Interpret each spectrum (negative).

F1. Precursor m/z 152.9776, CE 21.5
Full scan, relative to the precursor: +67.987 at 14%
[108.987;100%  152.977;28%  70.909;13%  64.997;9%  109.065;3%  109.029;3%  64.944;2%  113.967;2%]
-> Reads as inorganic or metal-containing ion. Observed at 6 s.

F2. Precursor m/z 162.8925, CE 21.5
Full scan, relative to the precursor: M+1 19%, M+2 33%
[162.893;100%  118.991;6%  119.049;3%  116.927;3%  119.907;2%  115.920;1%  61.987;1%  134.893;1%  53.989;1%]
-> Reads as inorganic or metal-containing ion. A better scan would help confirm this. Observed at 6 s.

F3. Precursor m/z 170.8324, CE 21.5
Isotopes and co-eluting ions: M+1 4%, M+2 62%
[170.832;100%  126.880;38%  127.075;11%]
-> Reads as inorganic or metal-containing ion. A better scan would help confirm this. Observed at 6 s.

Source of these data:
Species: Solanum lycopersicum
MS platform: Thermo Q Exactive Plus Orbitrap
Study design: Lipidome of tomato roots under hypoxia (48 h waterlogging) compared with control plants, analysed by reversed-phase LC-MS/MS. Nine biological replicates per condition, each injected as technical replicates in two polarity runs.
Treatment: hypoxia (48 h waterlogging)
Strain: Moneymaker
Extract: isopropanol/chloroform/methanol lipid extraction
Method: C30 reversed phase, negative mode
Material: roots
Title: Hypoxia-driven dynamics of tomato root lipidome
